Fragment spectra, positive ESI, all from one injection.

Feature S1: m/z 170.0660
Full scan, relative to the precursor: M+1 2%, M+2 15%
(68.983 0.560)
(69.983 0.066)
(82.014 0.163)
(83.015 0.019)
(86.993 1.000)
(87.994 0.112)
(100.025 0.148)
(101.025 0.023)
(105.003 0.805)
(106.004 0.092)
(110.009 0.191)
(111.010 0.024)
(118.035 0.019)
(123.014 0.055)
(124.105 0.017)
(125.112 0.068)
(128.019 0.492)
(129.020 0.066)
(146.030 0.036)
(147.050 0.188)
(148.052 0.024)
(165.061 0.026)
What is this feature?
Probably not a sample metabolite as such: magnesium adduct ion, MgC6H12NO3+. Confidence 0.86. RT = 359 s CE 40.

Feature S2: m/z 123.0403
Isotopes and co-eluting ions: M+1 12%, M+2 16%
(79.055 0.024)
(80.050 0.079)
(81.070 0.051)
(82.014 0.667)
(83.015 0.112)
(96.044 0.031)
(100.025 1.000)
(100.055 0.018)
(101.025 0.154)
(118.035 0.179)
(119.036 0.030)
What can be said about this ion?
Probably not a sample metabolite as such: magnesium adduct ion, MgC4H7N2O+. Confidence 0.75. RT = 359 s CE 40.

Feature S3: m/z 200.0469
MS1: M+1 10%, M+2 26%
(55.055 0.015)
(58.954 0.036)
(69.071 0.024)
(72.045 0.023)
(74.097 0.239)
(76.964 0.078)
(83.086 0.021)
(91.054 0.018)
(94.975 0.017)
(99.980 0.076)
(100.076 0.062) (C5H10NO+ (C4HClO lost))
(117.040 0.049)
(117.990 0.139)
(118.065 0.111) (C8H8N+ (CH3ClO2 lost))
(119.073 0.109) (C8H9N+•)
(136.001 0.048)
(137.021 0.033)
(141.009 0.027)
(154.041 1.000) (C8H9ClN+ (CH2O2 lost))
(155.047 0.066)
(160.037 0.018)
(200.045 0.071) (C9H11ClNO2+ precursor)
What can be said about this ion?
Tentatively Fenclonine, NC(Cc1ccc(Cl)cc1)C(=O)O (C9H10ClNO2, [M+H]+). Confidence 0.53. RT = 359 s CE 40.
Structure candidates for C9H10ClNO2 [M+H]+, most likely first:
  Fenclonine, NC(Cc1ccc(Cl)cc1)C(=O)O: 53%
  2-Chloro-phenylalanine, NC(Cc1ccccc1Cl)C(=O)O: 7%
  3-chloro-phenylalanine, NC(Cc1cccc(Cl)c1)C(=O)O: 5%
  none of these: 35%

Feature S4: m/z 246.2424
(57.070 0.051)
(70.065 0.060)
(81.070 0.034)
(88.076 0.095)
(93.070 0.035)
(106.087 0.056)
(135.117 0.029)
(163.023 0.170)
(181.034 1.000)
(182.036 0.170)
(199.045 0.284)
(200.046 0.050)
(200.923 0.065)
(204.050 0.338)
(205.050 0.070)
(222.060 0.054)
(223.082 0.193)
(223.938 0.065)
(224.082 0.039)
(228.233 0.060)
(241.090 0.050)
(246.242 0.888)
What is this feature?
The ion is C14H32NO2+. Much of the strong signal is not assigned to this ion. The spectrum may be mixed. RT = 359 s CE 40.

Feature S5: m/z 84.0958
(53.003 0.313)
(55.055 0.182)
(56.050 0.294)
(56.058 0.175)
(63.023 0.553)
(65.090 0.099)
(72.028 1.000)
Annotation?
Fragments with one fitting formula: 55.055 C4H7+. No confident formula. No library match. The spectrum may be mixed. RT = 359 s CE 40.

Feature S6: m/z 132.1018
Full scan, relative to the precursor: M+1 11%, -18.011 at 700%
(86.097 1.000) (C5H12N+ (CH2O2 lost))
(90.904 0.347)
(91.055 0.112)
(105.070 0.383)
(132.103 0.189) (C6H14NO2+ precursor)
Which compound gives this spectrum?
Ion C6H14NO2+, likely [M+H]+ of C6H13NO2; structure open. Class: Carboxylic acids and derivatives. Confidence 0.80. RT = 359 s CE 40.
Structure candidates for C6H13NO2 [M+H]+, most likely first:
  Leucine, CC(C)CC(N)C(=O)O: 27%
  Isoleucine, CCC(C)C(N)C(=O)O: 4%
  none of these: 69%

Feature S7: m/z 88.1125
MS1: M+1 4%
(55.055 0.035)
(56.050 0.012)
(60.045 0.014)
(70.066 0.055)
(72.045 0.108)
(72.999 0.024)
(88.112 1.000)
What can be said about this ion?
No confident formula. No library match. RT = 360 s CE 40.

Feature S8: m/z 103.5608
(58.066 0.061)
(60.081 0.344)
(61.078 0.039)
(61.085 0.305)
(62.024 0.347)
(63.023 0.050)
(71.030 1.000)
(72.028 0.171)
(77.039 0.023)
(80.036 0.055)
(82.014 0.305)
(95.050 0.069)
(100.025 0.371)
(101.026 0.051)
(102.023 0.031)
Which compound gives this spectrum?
No confident formula. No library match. The spectrum may be mixed. RT = 360 s CE 40.

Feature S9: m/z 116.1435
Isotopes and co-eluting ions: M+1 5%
(57.070 0.013)
(70.066 0.141)
(72.082 0.026)
(74.097 1.000) (C4H12N+ (C3H6 lost))
(75.100 0.036)
(91.053 0.016)
(116.143 0.779) (C7H18N+ precursor)
Best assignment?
Ion C7H18N+, likely [M+H]+ of C7H17N; structure open. Confidence 0.89. RT = 360 s CE 40.
Structure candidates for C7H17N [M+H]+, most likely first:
  Butylisopropylamine, CCCCNC(C)C: 17%
  methanidyl(dipropyl)azanium, [CH2-][NH+](CCC)CCC: 3%
  none of these: 80%

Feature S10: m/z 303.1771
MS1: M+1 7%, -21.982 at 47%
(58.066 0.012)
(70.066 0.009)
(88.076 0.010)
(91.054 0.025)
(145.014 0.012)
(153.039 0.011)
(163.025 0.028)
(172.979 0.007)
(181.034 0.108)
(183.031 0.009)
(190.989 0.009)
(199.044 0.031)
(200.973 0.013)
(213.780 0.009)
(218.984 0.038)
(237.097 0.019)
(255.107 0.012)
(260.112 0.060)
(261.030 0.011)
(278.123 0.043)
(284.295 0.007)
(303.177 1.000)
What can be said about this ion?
Fragments with one fitting formula: 91.054 C7H7+, 88.076 C4H10NO+, 70.066 C4H8N+, 58.066 C3H8N+. Often a marker: 91.054 (benzyl or tropylium); isomers are possible. No confident formula. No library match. RT = 360 s CE 40.

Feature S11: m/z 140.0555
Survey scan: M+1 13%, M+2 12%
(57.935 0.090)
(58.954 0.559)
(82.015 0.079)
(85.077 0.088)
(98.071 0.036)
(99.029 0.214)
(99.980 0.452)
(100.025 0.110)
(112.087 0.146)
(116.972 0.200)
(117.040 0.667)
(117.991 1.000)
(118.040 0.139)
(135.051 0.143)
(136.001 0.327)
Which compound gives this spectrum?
Probably not a sample metabolite as such: magnesium adduct ion, MgC5H10NO2+. Confidence 0.67. RT = 360 s CE 40.

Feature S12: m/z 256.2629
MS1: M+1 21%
(55.055 0.010) (C4H7+)
(57.070 0.088) (C4H9+)
(69.070 0.014) (C5H9+)
(70.066 0.027) (C4H8N+)
(71.086 0.027) (C5H11+)
(74.060 0.030) (C3H8NO+)
(83.085 0.013) (C6H11+)
(88.076 0.126) (C4H10NO+)
(102.092 0.081) (C5H12NO+)
(116.107 0.022) (C6H14NO+)
(121.065 0.010)
(165.086 0.008)
(166.088 0.010)
(182.957 0.011)
(192.942 0.008)
(208.956 0.008)
(209.955 0.030)
(210.952 0.062)
(214.080 0.008)
(232.971 0.012)
(233.967 0.028)
(256.263 1.000) (C16H34NO+ precursor)
Annotation?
Likely Palmitamide, CCCCCCCCCCCCCCCC(N)=O or a close isomer (C16H33NO, [M+H]+). Confidence 0.70. RT = 360 s CE 40.
Structure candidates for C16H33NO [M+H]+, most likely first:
  Palmitamide, CCCCCCCCCCCCCCCC(N)=O: 41%
  none of these: 59%

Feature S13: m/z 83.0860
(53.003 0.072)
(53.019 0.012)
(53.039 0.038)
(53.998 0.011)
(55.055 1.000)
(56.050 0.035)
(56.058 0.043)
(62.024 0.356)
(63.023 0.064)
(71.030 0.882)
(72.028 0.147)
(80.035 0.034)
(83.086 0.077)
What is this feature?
Losses from the precursor: C2H4 to 55.055. Fragments with one fitting formula: 55.055 C4H7+. No confident formula. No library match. The spectrum may be mixed. RT = 360 s CE 40.

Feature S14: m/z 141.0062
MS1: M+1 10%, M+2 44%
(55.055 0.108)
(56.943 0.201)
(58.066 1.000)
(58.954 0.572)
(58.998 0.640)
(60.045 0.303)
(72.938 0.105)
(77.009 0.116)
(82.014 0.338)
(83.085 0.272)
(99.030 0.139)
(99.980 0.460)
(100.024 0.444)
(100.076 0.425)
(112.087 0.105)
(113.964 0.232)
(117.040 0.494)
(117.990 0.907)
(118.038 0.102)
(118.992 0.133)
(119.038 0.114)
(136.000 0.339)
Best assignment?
Probably not a sample metabolite as such: magnesium adduct ion, MgC4H6N2Cl+. Confidence 0.73. RT = 360 s CE 40.

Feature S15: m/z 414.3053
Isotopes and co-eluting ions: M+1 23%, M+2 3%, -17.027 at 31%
(57.034 0.012)
(59.050 0.124) (C3H7O+)
(87.045 0.039)
(89.060 0.398) (C4H9O2+)
(90.063 0.010)
(91.054 0.045) (C7H7+)
(103.076 0.013)
(117.070 0.015)
(117.090 0.012)
(119.086 1.000) (C9H11+)
(129.091 0.011)
(133.065 0.012)
(147.101 0.213) (C7H15O3+)
(205.143 0.092) (C10H21O4+)
(263.185 0.030)
(303.027 0.014)
(397.279 0.063) (C19H41O8+ (NH3 lost))
(398.281 0.012)
Which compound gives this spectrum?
Ion C19H44NO8+, likely [M+NH4]+ of C19H40O8; structure open. Confidence 0.77. RT = 361 s CE 40.

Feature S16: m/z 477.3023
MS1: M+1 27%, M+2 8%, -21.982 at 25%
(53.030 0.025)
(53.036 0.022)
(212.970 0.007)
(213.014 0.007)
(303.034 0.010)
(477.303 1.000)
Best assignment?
The ion is C22H46NaO9+. This ion alone may not settle the call. RT = 361 s CE 40.

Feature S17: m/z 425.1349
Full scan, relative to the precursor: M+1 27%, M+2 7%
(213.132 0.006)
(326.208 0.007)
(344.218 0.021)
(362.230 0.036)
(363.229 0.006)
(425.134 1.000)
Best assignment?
The ion is C22H26KO6+. This ion alone may not settle the call. RT = 361 s CE 40.

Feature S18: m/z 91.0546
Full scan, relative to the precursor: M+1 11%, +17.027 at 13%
(63.024 0.007)
(65.039 0.172) (C5H5+ (C2H2 lost))
(73.047 0.006)
(91.055 1.000) (C7H7+ precursor)
What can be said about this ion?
Best ion formula, uncertain: C7H7+. Confidence 0.87. RT = 361 s CE 40.

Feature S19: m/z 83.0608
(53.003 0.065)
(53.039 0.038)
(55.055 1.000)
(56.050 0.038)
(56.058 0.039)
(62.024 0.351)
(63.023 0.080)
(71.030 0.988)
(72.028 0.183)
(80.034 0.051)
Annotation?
Fragments with one fitting formula: 55.055 C4H7+. No confident formula. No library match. The spectrum may be mixed. RT = 361 s CE 40.

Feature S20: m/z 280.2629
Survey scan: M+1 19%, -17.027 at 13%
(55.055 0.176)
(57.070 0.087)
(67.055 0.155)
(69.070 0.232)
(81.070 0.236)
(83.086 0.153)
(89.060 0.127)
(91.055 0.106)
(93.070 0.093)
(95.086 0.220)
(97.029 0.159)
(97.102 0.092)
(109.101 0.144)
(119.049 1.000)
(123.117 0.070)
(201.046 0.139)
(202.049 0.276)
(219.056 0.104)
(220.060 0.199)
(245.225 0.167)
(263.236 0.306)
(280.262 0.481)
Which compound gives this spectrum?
The ion is C18H34NO+. RT = 361 s CE 40.

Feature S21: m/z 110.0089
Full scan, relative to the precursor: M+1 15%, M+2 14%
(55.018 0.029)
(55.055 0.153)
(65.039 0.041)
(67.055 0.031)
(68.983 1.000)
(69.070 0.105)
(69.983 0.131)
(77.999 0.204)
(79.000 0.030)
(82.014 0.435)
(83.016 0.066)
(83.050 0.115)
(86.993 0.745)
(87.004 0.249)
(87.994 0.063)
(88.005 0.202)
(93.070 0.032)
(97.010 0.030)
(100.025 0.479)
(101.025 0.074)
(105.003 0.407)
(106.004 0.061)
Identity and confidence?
Probably not a sample metabolite as such: magnesium adduct ion, MgC3H4NO2+. Confidence 0.96. RT = 361 s CE 40.

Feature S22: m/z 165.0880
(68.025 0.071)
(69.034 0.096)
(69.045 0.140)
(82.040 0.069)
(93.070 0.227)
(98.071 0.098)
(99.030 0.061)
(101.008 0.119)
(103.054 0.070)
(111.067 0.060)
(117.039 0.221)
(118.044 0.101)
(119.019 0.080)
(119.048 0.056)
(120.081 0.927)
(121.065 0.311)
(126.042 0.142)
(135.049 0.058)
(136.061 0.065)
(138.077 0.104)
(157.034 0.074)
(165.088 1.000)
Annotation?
Best ion formula, uncertain: C6H9N6+. The call may need more than this one scan. Much of the strong signal is not assigned to this ion. RT = 361 s CE 40.

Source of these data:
Source: Homo sapiens
Acquired on: Thermo Orbitrap Exploris 120
Method: positive ion mode, C18
Material: whole blood
Run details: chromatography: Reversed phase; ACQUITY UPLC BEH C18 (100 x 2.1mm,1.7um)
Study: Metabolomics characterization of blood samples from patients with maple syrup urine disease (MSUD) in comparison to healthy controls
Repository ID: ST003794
